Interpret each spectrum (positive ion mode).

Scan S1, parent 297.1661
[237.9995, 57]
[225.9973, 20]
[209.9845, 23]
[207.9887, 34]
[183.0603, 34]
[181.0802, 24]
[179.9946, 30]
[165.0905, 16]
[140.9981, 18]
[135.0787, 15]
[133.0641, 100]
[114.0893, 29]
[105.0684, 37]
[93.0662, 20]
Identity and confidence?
Unassigned. It comes off at 183 s.

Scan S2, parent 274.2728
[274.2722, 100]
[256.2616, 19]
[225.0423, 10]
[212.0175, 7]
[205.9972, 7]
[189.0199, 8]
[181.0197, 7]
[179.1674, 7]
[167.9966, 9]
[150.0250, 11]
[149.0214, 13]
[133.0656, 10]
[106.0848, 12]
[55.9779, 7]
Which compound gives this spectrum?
Tentative composition C16H36NO2+. It comes off at 251 s.

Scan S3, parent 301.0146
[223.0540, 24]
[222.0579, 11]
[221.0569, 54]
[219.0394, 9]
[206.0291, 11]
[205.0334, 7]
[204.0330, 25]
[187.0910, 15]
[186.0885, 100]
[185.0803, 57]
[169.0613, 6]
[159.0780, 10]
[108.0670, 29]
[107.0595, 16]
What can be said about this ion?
Candidate ion formulas, none certain: C10H10ClN4O3S+ (score 0.20, explains 80%). Mass differences fit SO3 to 221.0569. It comes off at 35 s.

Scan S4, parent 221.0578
[221.0600, 13] C10H10ClN4+ precursor
[219.0382, 10]
[204.0358, 9]
[186.0882, 69]
[185.0813, 100] C10H9N4+
[171.0659, 12] C9H7N4+
[170.0691, 21]
[169.0634, 18]
[168.0540, 10]
[160.0826, 8]
[159.0774, 20]
[111.0142, 10]
[108.0675, 82]
[107.0585, 41]
Identity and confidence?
Likely formula C10H9ClN4 ([M+H]+, ion C10H10ClN4+). This scan alone may not settle the call. It comes off at 32 s.

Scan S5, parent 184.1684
[184.1686, 100] C11H22NO+ precursor
[182.1517, 3]
[167.1632, 3]
[167.0328, 3]
[165.8342, 3]
[157.0108, 3]
[142.1241, 4]
[126.9662, 3]
[120.0940, 3]
[115.0592, 3]
[114.0897, 40] C6H12NO+
[97.9705, 4]
[97.0664, 4]
[96.0810, 7] C6H10N+
Best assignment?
Likely formula C11H21NO ([M+H]+, ion C11H22NO+). It comes off at 229 s.

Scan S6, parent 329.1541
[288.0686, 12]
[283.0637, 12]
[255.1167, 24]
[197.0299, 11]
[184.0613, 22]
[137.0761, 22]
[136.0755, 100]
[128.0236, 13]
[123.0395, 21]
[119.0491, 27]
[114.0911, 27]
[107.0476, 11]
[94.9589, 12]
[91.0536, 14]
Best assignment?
No annotation. It comes off at 147 s.

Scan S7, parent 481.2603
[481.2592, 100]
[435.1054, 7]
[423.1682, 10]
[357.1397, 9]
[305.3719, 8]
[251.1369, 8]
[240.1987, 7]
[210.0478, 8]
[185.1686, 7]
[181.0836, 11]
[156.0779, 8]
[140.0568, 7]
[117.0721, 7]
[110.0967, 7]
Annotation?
Composition C20H42NaO11+; not identified further. Another ion of the same compound would help confirm this. It comes off at 154 s.

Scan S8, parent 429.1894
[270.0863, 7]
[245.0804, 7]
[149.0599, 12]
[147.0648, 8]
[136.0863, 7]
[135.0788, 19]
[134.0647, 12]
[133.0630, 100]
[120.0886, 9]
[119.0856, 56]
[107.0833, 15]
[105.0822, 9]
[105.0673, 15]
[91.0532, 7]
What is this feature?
Tentative composition C24H29O7+. Some main peaks are unassigned, so the spectrum may be mixed. It comes off at 253 s.

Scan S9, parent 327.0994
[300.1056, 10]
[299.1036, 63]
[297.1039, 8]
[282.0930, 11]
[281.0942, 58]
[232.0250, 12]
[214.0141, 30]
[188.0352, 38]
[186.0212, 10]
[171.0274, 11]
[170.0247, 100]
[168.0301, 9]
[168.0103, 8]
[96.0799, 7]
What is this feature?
Candidate ion formulas, none certain: C14H19N2O5S+ (score 0.69, explains 78%). Top candidate: [M+H]+ of C14H18N2O5S. If C14H19N2O5S+: fragment formulas: 299.1036 C13H19N2O4S+, 281.0942 C13H17N2O3S+, 232.0250 C8H10NO5S+, 188.0352 C10H6NO3+, 186.0212 C7H8NO3S+, 168.0103 C7H6NO2S+, 96.0799 C6H10N+. Mass differences fit CO to 299.1036, CH2O2 to 281.0942. It comes off at 60 s.

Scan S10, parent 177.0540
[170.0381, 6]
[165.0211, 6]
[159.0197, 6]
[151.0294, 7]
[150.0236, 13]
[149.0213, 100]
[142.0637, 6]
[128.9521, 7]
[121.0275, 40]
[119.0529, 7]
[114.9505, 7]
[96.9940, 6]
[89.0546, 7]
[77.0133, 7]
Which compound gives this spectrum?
Likely formula C10H8O3 ([M+H]+, ion C10H9O3+). Some main peaks are unassigned, so the spectrum may be mixed. It comes off at 252 s.

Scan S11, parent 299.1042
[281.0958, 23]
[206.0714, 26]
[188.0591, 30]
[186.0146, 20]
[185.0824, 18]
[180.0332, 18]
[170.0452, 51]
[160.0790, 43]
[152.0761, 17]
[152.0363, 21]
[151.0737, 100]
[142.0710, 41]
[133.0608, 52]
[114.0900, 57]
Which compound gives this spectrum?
Not annotated. It comes off at 68 s.

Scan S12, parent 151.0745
[135.0656, 9]
[133.0641, 28] C9H9O+
[123.0793, 10] C8H11O+
[107.0835, 24]
[106.0722, 34]
[105.0685, 100] C8H9+
[104.0643, 9]
[103.0523, 40]
[102.0423, 9]
[93.0970, 12]
[92.0592, 11]
[91.0529, 72] C7H7+
[81.8997, 9]
[49.9505, 10]
Best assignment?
Tentative composition C9H11O2+. This scan alone may not settle the call. It comes off at 209 s.

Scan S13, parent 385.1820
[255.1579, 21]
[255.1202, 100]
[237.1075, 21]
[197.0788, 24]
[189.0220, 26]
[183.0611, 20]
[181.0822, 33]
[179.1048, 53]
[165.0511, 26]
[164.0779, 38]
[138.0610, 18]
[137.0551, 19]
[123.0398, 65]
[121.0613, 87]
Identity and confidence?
Tentatively Artesunate, CC1CCC2C(C)C(OC(=O)CCC(=O)O)OC3OC4(C)CCC1C32OO4 or a related isomer (C19H28O8, [M+H]+). Some main peaks are unassigned, so the spectrum may be mixed. It comes off at 213 s.

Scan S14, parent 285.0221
[158.0062, 3]
[157.0132, 6]
[156.0108, 76] C6H6NO2S+
[132.0129, 4]
[130.0160, 13] C4H5ClN3+
[109.0465, 5]
[108.0441, 100] C6H6NO+
[92.0487, 15] C6H6N+
What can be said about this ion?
Tentatively Sulfachloropyridazine, Nc1ccc(S(=O)(=O)Nc2ccc(Cl)nn2)cc1 (C10H9ClN4O2S, [M+H]+). Likely class: Benzene and substituted derivatives. It comes off at 164 s.
Structure candidates for C10H9ClN4O2S [M+H]+, most likely first: Sulfachloropyridazine, Nc1ccc(S(=O)(=O)Nc2ccc(Cl)nn2)cc1 65% | Sulfaclozine, Nc1ccc(S(=O)(=O)Nc2cncc(Cl)n2)cc1 6% | none of these 29%

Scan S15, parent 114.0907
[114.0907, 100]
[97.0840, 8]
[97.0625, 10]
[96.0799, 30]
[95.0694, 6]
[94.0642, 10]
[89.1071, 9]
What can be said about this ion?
Tentative composition C6H12NO+. This scan alone may not settle the call. It comes off at 55 s.

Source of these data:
Organism: Homo sapiens
Instrument: maXis
Study design: Human gastrointestinal mucosal biopsies and stool were profiled by untargeted LC-MS metabolomics. Aqueous and organic extraction fractions were measured separately.
Material: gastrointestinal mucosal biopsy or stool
Method: organic extract, maXis
Project: Human dataset
Tags: Human, Gastrointestinal tract
Repository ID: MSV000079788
